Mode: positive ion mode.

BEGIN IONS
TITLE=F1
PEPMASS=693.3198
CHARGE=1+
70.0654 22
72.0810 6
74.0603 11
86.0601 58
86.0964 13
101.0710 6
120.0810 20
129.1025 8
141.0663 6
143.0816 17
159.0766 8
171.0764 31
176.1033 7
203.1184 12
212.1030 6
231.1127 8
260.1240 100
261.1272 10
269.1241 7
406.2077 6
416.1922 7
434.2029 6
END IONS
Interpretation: Best ion formula, uncertain: C30H45N8O11+. Eluted at 139 s.
Assigned peaks: 70.0654 C4H8N+; 72.0810 C4H10N+; 74.0603 C3H8NO+; 86.0601 C4H8NO+; 86.0964 C5H12N+; 101.0710 C4H9N2O+; 120.0810 C8H10N+; 129.1025 C6H13N2O+; 141.0663 C6H9N2O2+; 143.0816 C6H11N2O2+; 159.0766 C6H11N2O3+; 171.0764 C7H11N2O3+; 176.1033 C6H14N3O3+; 203.1184 C12H15N2O+; 212.1030 C9H14N3O3+; 231.1127 C13H15N2O2+; 260.1240 C10H18N3O5+

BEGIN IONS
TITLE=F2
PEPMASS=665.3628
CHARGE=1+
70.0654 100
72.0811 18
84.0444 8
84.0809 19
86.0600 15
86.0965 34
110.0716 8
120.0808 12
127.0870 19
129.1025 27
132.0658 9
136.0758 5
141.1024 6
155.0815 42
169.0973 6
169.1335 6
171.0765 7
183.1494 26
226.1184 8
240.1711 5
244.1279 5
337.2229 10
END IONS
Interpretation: Fragments with one fitting formula: 171.0765 C7H11N2O3+, 141.1024 C7H13N2O+, 136.0758 C8H10NO+, 132.0658 C5H10NO3+, 129.1025 C6H13N2O+, 127.0870 C6H11N2O+, 120.0808 C8H10N+, 86.0965 C5H12N+, 86.0600 C4H8NO+, 84.0809 C5H10N+, 84.0444 C4H6NO+, 72.0811 C4H10N+, 70.0654 C4H8N+. No formula scored well. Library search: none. Eluted at 139 s.

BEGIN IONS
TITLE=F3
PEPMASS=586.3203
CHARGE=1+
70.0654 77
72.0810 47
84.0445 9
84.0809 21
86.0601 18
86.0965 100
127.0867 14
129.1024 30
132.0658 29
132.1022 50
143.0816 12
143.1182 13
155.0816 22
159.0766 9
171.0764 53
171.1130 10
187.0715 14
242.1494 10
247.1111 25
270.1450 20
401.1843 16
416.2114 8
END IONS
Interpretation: Fragments with one fitting formula: 171.1130 C8H15N2O2+, 171.0764 C7H11N2O3+, 159.0766 C6H11N2O3+, 155.0816 C7H11N2O2+, 143.1182 C7H15N2O+, 143.0816 C6H11N2O2+, 132.1022 C6H14NO2+, 132.0658 C5H10NO3+, 129.1024 C6H13N2O+, 127.0867 C6H11N2O+, 86.0965 C5H12N+, 86.0601 C4H8NO+, 84.0809 C5H10N+, 84.0445 C4H6NO+, 72.0810 C4H10N+, 70.0654 C4H8N+. No formula scored well. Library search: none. Eluted at 140 s.

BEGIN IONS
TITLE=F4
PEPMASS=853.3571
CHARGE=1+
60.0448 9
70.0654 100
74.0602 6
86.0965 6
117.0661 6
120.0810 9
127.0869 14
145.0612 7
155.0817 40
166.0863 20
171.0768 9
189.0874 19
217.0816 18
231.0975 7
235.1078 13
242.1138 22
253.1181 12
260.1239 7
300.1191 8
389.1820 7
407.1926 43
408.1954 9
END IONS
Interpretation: Best ion formula, uncertain: C40H50N10NaO10+. This ion alone may not settle the call. Eluted at 144 s.
Assigned peaks: 60.0448 C2H6NO+; 70.0654 C4H8N+; 74.0602 C3H8NO+; 86.0965 C5H12N+; 117.0661 C4H9N2O2+; 120.0810 C8H10N+; 127.0869 C6H11N2O+; 145.0612 C5H9N2O3+; 155.0817 C7H11N2O2+; 166.0863 C9H12NO2+; 171.0768 C7H11N2O3+; 189.0874 C7H13N2O4+; 235.1078 C12H15N2O3+

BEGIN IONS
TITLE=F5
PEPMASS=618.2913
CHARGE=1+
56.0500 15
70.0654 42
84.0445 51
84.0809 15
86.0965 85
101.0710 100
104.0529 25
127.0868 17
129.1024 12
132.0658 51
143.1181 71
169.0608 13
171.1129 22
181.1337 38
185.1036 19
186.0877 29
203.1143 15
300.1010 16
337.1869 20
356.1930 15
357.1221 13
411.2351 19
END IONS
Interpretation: Fragments with one fitting formula: 169.0608 C7H9N2O3+, 143.1181 C7H15N2O+, 132.0658 C5H10NO3+, 129.1024 C6H13N2O+, 127.0868 C6H11N2O+, 101.0710 C4H9N2O+, 86.0965 C5H12N+, 84.0809 C5H10N+, 84.0445 C4H6NO+, 70.0654 C4H8N+, 56.0500 C3H6N+. No formula scored well. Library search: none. Eluted at 137 s.

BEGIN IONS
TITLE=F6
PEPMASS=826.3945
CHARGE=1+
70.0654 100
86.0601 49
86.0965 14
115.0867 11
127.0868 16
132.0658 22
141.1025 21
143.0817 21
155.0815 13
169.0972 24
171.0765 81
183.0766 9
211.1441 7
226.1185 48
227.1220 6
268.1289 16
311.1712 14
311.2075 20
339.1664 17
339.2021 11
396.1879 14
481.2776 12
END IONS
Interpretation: Best ion formula, uncertain: C35H56N9O14+. This ion alone may not settle the call. Eluted at 141 s.
Assigned peaks: 70.0654 C4H8N+; 86.0601 C4H8NO+; 86.0965 C5H12N+; 115.0867 C5H11N2O+; 127.0868 C6H11N2O+; 132.0658 C5H10NO3+; 141.1025 C7H13N2O+; 143.0817 C6H11N2O2+; 155.0815 C7H11N2O2+; 169.0972 C8H13N2O2+; 171.0765 C7H11N2O3+; 183.0766 C8H11N2O3+; 211.1441 C11H19N2O2+; 226.1185 C10H16N3O3+; 268.1289 C12H18N3O4+

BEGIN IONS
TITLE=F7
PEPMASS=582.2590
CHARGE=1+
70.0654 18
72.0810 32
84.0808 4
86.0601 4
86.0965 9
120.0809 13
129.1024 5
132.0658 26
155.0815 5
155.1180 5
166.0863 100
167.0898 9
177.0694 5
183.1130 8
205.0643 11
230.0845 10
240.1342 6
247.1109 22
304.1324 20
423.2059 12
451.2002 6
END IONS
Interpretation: Fragments with one fitting formula: 132.0658 C5H10NO3+, 129.1024 C6H13N2O+, 120.0809 C8H10N+, 86.0965 C5H12N+, 72.0810 C4H10N+, 70.0654 C4H8N+. No formula scored well. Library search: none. Eluted at 141 s.

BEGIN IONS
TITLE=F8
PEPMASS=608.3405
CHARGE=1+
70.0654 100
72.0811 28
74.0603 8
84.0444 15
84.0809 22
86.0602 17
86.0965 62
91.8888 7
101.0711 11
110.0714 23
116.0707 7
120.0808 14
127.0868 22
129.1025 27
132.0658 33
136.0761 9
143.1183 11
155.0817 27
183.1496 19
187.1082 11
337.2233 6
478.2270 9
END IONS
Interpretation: Fragments with one fitting formula: 155.0817 C7H11N2O2+, 143.1183 C7H15N2O+, 136.0761 C8H10NO+, 132.0658 C5H10NO3+, 129.1025 C6H13N2O+, 127.0868 C6H11N2O+, 120.0808 C8H10N+, 116.0707 C5H10NO2+, 110.0714 C5H8N3+, 101.0711 C4H9N2O+, 86.0965 C5H12N+, 86.0602 C4H8NO+, 84.0809 C5H10N+, 84.0444 C4H6NO+, 74.0603 C3H8NO+, 72.0811 C4H10N+, 70.0654 C4H8N+. No formula scored well. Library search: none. Eluted at 142 s.

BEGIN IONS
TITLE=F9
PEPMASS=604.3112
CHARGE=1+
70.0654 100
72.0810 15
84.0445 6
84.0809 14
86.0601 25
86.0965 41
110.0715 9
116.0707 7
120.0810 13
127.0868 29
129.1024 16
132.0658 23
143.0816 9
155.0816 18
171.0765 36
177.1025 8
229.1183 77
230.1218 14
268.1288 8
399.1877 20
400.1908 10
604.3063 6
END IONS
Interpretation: Fragments with one fitting formula: 171.0765 C7H11N2O3+, 155.0816 C7H11N2O2+, 143.0816 C6H11N2O2+, 132.0658 C5H10NO3+, 129.1024 C6H13N2O+, 127.0868 C6H11N2O+, 120.0810 C8H10N+, 116.0707 C5H10NO2+, 110.0715 C5H8N3+, 86.0965 C5H12N+, 86.0601 C4H8NO+, 84.0809 C5H10N+, 84.0445 C4H6NO+, 72.0810 C4H10N+, 70.0654 C4H8N+. No formula scored well. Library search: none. Eluted at 135 s.

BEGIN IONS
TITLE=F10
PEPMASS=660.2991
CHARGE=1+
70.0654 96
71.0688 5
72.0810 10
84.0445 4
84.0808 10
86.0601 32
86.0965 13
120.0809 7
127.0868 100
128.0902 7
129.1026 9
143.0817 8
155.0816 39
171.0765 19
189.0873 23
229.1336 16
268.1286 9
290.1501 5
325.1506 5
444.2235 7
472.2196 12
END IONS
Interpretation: Best ion formula, uncertain: C30H42N7O10+. Eluted at 136 s.
Assigned peaks: 70.0654 C4H8N+; 72.0810 C4H10N+; 84.0445 C4H6NO+; 84.0808 C5H10N+; 86.0601 C4H8NO+; 86.0965 C5H12N+; 120.0809 C8H10N+; 127.0868 C6H11N2O+; 129.1026 C6H13N2O+; 143.0817 C6H11N2O2+; 155.0816 C7H11N2O2+; 171.0765 C7H11N2O3+; 189.0873 C7H13N2O4+; 229.1336 C14H17N2O+; 268.1286 C12H18N3O4+; 290.1501 C15H20N3O3+

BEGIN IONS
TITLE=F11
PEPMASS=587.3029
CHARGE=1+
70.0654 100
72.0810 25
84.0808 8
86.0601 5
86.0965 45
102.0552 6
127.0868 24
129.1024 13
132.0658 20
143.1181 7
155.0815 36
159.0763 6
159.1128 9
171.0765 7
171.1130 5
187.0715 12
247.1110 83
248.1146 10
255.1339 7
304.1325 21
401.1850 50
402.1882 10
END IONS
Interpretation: C25H43N6O10+; most likely C25H42N6O10 as [M+H]+. No structure assigned. This scan alone may not settle the call. Eluted at 142 s.
Assigned peaks: 70.0654 C4H8N+; 72.0810 C4H10N+; 84.0808 C5H10N+; 86.0601 C4H8NO+; 86.0965 C5H12N+; 102.0552 C4H8NO2+; 127.0868 C6H11N2O+; 129.1024 C6H13N2O+; 132.0658 C5H10NO3+; 143.1181 C7H15N2O+; 155.0815 C7H11N2O2+; 159.0763 C6H11N2O3+; 159.1128 C7H15N2O2+; 171.0765 C7H11N2O3+; 171.1130 C8H15N2O2+; 187.0715 C7H11N2O4+; 255.1339 C12H19N2O4+; 401.1850 C22H27NO6+•

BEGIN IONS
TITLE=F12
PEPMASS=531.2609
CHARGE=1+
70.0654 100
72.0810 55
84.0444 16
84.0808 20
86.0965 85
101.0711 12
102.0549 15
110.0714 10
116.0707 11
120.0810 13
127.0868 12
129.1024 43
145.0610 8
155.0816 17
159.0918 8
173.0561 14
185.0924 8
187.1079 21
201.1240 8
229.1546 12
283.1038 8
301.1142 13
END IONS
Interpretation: Fragments with one fitting formula: 173.0561 C6H9N2O4+, 159.0918 C10H11N2+, 155.0816 C7H11N2O2+, 145.0610 C5H9N2O3+, 129.1024 C6H13N2O+, 127.0868 C6H11N2O+, 120.0810 C8H10N+, 116.0707 C5H10NO2+, 110.0714 C5H8N3+, 102.0549 C4H8NO2+, 101.0711 C4H9N2O+, 86.0965 C5H12N+, 84.0808 C5H10N+, 84.0444 C4H6NO+, 72.0810 C4H10N+, 70.0654 C4H8N+. No formula scored well. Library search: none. Eluted at 135 s.

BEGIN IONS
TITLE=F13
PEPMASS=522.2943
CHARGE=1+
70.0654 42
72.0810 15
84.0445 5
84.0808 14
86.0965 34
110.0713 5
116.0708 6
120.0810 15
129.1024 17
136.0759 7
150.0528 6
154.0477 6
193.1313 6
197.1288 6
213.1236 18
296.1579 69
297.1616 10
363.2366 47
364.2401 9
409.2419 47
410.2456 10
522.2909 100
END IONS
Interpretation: Fragments with one fitting formula: 136.0759 C8H10NO+, 129.1024 C6H13N2O+, 120.0810 C8H10N+, 116.0708 C5H10NO2+, 110.0713 C5H8N3+, 86.0965 C5H12N+, 84.0808 C5H10N+, 84.0445 C4H6NO+, 72.0810 C4H10N+, 70.0654 C4H8N+. Ranked ion formulas (unconfirmed): C23H45N3O8P+, score 0.20. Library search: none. Eluted at 147 s.

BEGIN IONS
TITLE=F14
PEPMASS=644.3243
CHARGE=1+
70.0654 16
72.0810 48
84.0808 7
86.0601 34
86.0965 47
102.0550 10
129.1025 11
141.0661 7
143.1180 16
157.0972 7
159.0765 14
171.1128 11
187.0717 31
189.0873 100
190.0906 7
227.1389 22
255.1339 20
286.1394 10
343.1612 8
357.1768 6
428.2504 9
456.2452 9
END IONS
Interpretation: C27H46N7O11+; most likely C27H45N7O11 as [M+H]+. No structure assigned. Eluted at 135 s.
Assigned peaks: 70.0654 C4H8N+; 72.0810 C4H10N+; 84.0808 C5H10N+; 86.0601 C4H8NO+; 86.0965 C5H12N+; 102.0550 C4H8NO2+; 129.1025 C6H13N2O+; 141.0661 C6H9N2O2+; 143.1180 C7H15N2O+; 157.0972 C7H13N2O2+; 159.0765 C6H11N2O3+; 171.1128 C8H15N2O2+; 187.0717 C7H11N2O4+; 189.0873 C7H13N2O4+; 227.1389 C11H19N2O3+; 255.1339 C12H19N2O4+; 286.1394 C12H20N3O5+

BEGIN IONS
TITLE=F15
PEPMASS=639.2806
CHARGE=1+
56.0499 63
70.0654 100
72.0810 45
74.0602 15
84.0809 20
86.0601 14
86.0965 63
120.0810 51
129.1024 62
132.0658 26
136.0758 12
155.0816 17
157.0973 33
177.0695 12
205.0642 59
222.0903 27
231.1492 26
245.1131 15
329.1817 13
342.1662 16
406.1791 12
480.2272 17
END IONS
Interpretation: Fragments with one fitting formula: 157.0973 C7H13N2O2+, 155.0816 C7H11N2O2+, 136.0758 C8H10NO+, 132.0658 C5H10NO3+, 129.1024 C6H13N2O+, 120.0810 C8H10N+, 86.0965 C5H12N+, 86.0601 C4H8NO+, 84.0809 C5H10N+, 74.0602 C3H8NO+, 72.0810 C4H10N+, 70.0654 C4H8N+, 56.0499 C3H6N+. No formula scored well. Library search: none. Eluted at 146 s.

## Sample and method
Organism or sample type: Clostridium sporogenes
Acquired on: Q Exactive
Preparation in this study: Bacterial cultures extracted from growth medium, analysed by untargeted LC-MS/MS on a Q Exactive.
Time: 72 h
Treatment: bile acids added
Material: bacterial culture
Strain: G000007625 | Clostridium sporogenes ATCC 15579
Data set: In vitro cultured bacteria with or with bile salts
Keywords: Bile acids, Mono-culture
Accession: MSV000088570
